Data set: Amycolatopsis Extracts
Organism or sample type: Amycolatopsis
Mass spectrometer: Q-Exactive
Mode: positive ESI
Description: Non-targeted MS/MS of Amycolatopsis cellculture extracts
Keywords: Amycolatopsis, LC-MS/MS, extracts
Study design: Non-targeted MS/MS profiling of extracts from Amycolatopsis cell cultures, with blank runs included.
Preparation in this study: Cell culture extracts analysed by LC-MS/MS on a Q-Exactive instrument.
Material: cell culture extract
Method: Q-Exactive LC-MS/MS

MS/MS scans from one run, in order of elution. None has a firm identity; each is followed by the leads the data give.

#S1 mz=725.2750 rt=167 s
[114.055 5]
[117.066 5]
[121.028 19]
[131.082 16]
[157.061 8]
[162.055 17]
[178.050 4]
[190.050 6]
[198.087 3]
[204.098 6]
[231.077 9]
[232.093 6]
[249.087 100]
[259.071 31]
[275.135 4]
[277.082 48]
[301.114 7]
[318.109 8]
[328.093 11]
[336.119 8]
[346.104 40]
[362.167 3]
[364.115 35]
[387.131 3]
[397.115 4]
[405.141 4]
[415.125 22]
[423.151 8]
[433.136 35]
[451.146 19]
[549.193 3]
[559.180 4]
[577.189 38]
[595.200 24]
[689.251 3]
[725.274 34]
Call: Low-mass fragments fit 157.061 C6H9N2O3+, 131.082 C5H11N2O2+, 117.066 C4H9N2O2+, 114.055 C5H8NO2+. Ranked ion formulas (unconfirmed): C33H45N2O16+ (score 0.11, explains 100%).

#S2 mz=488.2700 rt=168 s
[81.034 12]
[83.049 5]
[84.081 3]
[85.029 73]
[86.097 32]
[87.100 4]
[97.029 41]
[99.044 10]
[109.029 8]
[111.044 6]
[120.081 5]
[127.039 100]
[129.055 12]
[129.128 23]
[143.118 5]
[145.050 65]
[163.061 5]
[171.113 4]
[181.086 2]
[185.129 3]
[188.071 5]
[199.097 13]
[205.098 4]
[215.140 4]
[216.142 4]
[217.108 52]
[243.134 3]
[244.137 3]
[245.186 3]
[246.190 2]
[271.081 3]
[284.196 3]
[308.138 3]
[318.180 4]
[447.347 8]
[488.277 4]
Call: Ion formula probably C20H42NO12+. Class: Fatty Acyls. (p = 0.63).
Peaks:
81.034 = C5H5O+
83.049 = C5H7O+
85.029 = C4H5O2+
97.029 = C5H5O2+
99.044 = C5H7O2+
109.029 = C6H5O2+
111.044 = C6H7O2+
127.039 = C6H7O3+
129.055 = C6H9O3+
129.128 = C8H17O+
145.050 = C6H9O4+
163.061 = C6H11O5+
188.071 = C11H10NO2+
199.097 = C10H15O4+
217.108 = C10H17O5+

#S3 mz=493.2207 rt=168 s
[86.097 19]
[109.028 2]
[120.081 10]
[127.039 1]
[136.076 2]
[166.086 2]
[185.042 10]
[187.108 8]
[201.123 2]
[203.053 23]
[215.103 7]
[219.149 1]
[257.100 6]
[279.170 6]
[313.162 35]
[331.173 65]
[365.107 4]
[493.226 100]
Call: Low-mass fragments fit 120.081 C8H10N+, 86.097 C5H12N+. Possible markers: 120.081 (phenylalanine immonium), 86.097 (leucine or isoleucine immonium).

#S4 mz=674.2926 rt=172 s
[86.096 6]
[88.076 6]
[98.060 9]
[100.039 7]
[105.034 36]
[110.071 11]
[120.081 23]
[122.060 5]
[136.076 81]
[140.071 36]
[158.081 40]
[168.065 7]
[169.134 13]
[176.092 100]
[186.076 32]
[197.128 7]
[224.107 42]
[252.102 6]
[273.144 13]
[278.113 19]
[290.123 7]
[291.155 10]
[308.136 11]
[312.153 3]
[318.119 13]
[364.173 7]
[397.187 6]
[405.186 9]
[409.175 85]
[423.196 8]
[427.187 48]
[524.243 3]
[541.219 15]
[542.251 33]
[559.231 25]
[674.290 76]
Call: Losses from the precursor: C5H8O4 to 542.251. Low-mass fragments fit 169.134 C9H17N2O+, 158.081 C7H12NO3+, 120.081 C8H10N+, 100.039 C4H6NO2+, 88.076 C4H10NO+, 86.096 C5H12N+. Possible markers: 120.081 (phenylalanine immonium). Ranked ion formulas (unconfirmed): C33H44N3O12+ (score 0.16, explains 100%).

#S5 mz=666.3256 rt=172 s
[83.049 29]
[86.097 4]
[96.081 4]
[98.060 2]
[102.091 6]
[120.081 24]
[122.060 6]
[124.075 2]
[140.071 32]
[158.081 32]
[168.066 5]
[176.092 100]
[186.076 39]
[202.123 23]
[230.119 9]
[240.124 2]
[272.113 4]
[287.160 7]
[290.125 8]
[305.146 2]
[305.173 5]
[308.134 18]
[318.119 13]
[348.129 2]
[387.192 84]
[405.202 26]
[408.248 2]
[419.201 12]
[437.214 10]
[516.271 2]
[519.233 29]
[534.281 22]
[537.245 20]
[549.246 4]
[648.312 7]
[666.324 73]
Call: Losses from the precursor: C5H8O4 to 534.281. Ranked ion formulas (unconfirmed): C30H53NO13P+ (score 0.82, explains 97%). The first would be C30H52NO13P as [M+H]+. Assuming C30H53NO13P+: fragment formulas: 648.312 C30H51NO12P+, 549.246 C25H42O11P+, 537.245 C24H42O11P+, 534.281 C25H45NO9P+, 519.233 C24H40O10P+, 437.214 C16H38O11P+, 405.202 C19H34O7P+, 387.192 C19H32O6P+, 318.119 C13H20NO8+, 308.134 C12H22NO8+, 305.173 C18H25O4+, 290.125 C12H20NO7+, 272.113 C12H18NO6+, 230.119 C14H16NO2+, 202.123 C13H16NO+, 186.076 C8H12NO4+, 176.092 C7H14NO4+, 168.066 C8H10NO3+, 158.081 C7H12NO3+, 140.071 C7H10NO2+, 122.060 C7H8NO+, 120.081 C8H10N+, 102.091 C5H12NO+, 86.097 C5H12N+, 83.049 C5H7O+.

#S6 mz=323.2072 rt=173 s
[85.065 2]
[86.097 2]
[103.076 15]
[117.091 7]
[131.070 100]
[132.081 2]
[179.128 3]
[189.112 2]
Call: Ranked ion formulas (unconfirmed): C15H31O7+ (score 0.60, explains 70%); C16H27N4O3+ (score 0.22, explains 92%). The first would be C15H30O7 as [M+H]+. Assuming C15H31O7+: main product ions: 131.070 C6H11O3+, 117.091 C6H13O2+, 103.076 C5H11O2+.

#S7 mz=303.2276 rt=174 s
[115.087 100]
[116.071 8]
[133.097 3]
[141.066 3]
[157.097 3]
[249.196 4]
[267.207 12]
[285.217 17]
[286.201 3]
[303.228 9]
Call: [M+H]+ of C15H30N2O4; probably 3-hydroxydecanoyl ornithine, CCCCCCCC(O)CC(=O)NC(CCCN)C(=O)O or a near isomer. (p = 0.88).
Peaks:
115.087 = C5H11N2O+
116.071 = C5H10NO2+
249.196 = C15H25N2O+ loss of 3 H2O
267.207 = C15H27N2O2+ loss of 2 H2O
285.217 = C15H29N2O3+ loss of H2O
303.228 = precursor
Chance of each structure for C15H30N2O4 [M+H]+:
3-hydroxydecanoyl ornithine, CCCCCCCC(O)CC(=O)NC(CCCN)C(=O)O: 37%
none of these: 63%

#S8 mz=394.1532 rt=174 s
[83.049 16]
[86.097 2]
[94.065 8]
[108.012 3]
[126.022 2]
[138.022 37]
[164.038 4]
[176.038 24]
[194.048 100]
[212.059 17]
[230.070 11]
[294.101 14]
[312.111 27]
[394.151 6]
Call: Ranked ion formulas (unconfirmed): C16H28NO8S+ (score 0.71, explains 100%). Assuming C16H28NO8S+: assigned ions: 312.111 C11H22NO7S+, 294.101 C11H20NO6S+, 230.070 C6H16NO6S+, 212.059 C6H14NO5S+, 194.048 C6H12NO4S+, 176.038 C6H10NO3S+, 164.038 C5H10NO3S+, 83.049 C5H7O+.

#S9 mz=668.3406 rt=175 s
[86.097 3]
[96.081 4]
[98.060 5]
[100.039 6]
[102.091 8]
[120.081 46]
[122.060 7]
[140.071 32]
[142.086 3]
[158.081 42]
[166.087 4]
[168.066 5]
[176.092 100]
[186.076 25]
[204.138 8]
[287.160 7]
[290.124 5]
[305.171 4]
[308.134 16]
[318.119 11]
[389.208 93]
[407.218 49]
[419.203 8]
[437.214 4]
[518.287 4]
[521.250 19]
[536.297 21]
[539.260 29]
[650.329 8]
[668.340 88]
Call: Losses from the precursor: C5H8O4 to 536.297. Ranked ion formulas (unconfirmed): C30H55NO13P+ (score 0.60, explains 100%); C35H51NNaO10+ (score 0.10, explains 100%). The first would be C30H54NO13P as [M+H]+. Assuming C30H55NO13P+: fragment formulas: 650.329 C30H53NO12P+, 539.260 C24H44O11P+, 521.250 C24H42O10P+, 419.203 C16H36O10P+, 407.218 C19H36O7P+, 389.208 C19H34O6P+, 318.119 C13H20NO8+, 308.134 C12H22NO8+, 290.124 C12H20NO7+, 287.160 C11H28O6P+, 204.138 C13H18NO+, 186.076 C8H12NO4+, 176.092 C7H14NO4+, 168.066 C8H10NO3+, 166.087 C9H12NO2+, 158.081 C7H12NO3+, 140.071 C7H10NO2+, 122.060 C7H8NO+, 120.081 C8H10N+, 102.091 C5H12NO+, 100.039 C4H6NO2+, 98.060 C5H8NO+.

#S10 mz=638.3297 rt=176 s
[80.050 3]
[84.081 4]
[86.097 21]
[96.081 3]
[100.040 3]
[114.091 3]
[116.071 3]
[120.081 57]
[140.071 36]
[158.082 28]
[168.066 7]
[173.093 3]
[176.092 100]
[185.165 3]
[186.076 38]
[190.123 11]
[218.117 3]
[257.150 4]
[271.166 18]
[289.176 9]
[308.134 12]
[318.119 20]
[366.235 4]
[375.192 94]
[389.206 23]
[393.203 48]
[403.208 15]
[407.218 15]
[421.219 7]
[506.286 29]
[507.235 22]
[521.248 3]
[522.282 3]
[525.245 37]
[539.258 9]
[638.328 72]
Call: Losses from the precursor: C5H8O4 to 506.286. Low-mass fragments fit 158.082 C7H12NO3+, 120.081 C8H10N+, 86.097 C5H12N+. Possible markers: 120.081 (phenylalanine immonium), 86.097 (leucine or isoleucine immonium). Ranked ion formulas (unconfirmed): C29H53NO12P+ (score 0.32, explains 94%).

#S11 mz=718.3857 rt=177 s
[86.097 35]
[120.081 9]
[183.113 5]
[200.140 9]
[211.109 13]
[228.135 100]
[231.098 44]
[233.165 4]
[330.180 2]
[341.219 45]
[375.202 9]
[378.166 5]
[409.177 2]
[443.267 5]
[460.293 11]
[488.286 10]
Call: Low-mass fragments fit 120.081 C8H10N+, 86.097 C5H12N+. Possible markers: 86.097 (leucine or isoleucine immonium).

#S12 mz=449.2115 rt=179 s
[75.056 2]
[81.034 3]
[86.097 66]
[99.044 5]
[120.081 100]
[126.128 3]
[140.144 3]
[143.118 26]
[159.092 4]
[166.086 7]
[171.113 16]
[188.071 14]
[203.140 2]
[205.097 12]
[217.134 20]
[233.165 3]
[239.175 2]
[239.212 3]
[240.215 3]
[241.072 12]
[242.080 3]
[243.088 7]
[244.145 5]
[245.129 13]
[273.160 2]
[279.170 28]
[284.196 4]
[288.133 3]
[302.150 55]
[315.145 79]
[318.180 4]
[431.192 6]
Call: Low-mass fragments fit 120.081 C8H10N+, 86.097 C5H12N+. Possible markers: 120.081 (phenylalanine immonium), 86.097 (leucine or isoleucine immonium).

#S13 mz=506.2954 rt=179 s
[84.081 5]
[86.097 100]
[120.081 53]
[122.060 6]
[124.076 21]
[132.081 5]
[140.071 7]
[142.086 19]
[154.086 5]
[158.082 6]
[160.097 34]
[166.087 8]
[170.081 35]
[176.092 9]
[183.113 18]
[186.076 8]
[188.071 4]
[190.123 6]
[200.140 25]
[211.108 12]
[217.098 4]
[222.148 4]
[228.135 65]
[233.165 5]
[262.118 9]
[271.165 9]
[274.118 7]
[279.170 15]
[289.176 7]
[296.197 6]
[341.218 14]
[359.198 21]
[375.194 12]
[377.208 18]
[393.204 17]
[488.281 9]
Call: Low-mass fragments fit 158.082 C7H12NO3+, 140.071 C7H10NO2+, 132.081 C9H10N+, 120.081 C8H10N+, 86.097 C5H12N+. Possible markers: 120.081 (phenylalanine immonium), 86.097 (leucine or isoleucine immonium).

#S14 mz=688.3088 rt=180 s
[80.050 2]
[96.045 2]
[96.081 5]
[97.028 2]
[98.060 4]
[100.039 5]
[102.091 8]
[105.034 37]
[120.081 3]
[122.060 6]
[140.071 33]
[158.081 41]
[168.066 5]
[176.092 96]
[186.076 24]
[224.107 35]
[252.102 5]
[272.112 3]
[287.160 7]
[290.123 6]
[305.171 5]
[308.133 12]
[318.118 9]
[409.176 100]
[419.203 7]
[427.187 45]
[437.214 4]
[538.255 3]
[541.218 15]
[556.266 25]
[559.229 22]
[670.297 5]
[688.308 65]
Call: Losses from the precursor: C5H8O4 to 556.266. Ranked ion formulas (unconfirmed): C32H51NO13P+ (score 0.74, explains 97%); C34H46N3O12+ (score 0.17, explains 100%). Assuming C32H51NO13P+: fragments: 670.297 C32H49NO12P+, 559.229 C26H40O11P+, 556.266 C27H43NO9P+, 541.218 C26H38O10P+, 437.214 C16H38O11P+, 427.187 C21H32O7P+, 419.203 C16H36O10P+, 409.176 C21H30O6P+, 318.118 C13H20NO8+, 308.133 C12H22NO8+, 290.123 C12H20NO7+, 252.102 C16H14NO2+, 224.107 C15H14NO+, 186.076 C8H12NO4+, 176.092 C7H14NO4+, 168.066 C8H10NO3+, 158.081 C7H12NO3+, 140.071 C7H10NO2+, 122.060 C7H8NO+, 105.034 C7H5O+, 102.091 C5H12NO+, 100.039 C4H6NO2+, 98.060 C5H8NO+, 96.081 C6H10N+.

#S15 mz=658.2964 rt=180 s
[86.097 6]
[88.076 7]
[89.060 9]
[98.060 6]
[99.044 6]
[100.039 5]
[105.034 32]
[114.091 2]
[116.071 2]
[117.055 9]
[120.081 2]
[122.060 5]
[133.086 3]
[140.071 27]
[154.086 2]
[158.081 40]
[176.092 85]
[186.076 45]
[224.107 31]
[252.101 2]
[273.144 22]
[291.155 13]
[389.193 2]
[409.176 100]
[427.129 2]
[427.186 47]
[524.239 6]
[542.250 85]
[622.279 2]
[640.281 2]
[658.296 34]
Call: Low-mass fragments fit 117.055 C5H9O3+, 89.060 C4H9O2+, 88.076 C4H10NO+, 86.097 C5H12N+.
